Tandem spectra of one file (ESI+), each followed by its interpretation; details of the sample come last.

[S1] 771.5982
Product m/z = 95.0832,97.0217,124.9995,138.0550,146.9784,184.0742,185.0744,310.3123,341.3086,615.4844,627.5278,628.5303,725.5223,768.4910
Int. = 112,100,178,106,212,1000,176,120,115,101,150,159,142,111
assignment = -,-,C2H6O4P+,C7H8NO2+,-,-,-,-,-,C34H68N2O5P+,-,C40H70NO4+,-,-
ID: Tentatively the lipid SM 38:3;O3 (C43H83N2O7P, [M+H]+). (p = 0.58). Observed at 8.2 min.

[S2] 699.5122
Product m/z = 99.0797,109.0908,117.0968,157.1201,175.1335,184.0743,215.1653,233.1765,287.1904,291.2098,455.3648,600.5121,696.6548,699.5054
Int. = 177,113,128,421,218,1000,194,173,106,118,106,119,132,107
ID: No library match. No formula scored well. Observed at 10.5 min.

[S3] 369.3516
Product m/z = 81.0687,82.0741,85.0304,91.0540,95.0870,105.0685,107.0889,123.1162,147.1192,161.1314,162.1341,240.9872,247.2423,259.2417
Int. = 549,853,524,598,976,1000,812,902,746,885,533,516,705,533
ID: Ion formula probably C27H45+. Observed at 11.8 min.

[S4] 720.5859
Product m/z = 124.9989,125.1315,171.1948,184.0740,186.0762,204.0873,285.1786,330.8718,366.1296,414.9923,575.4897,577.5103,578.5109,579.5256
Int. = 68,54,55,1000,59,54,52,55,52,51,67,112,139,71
assignment = C2H6O4P+,C9H17+,-,-,-,-,-,-,-,-,-,-,-,-
ID: Likely the lipid PC O-32:0 (C40H82NO7P, [M+H]+). (p = 0.75). Observed at 13.3 min.

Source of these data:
Organism listed for the study: Homo sapiens
Instrument: maXis
Preparation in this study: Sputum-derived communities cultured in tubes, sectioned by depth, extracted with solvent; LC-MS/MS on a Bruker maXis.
Sample metadata: treatment: untreated; material: sputum culture section
Data set: 3D WinCF Tubes
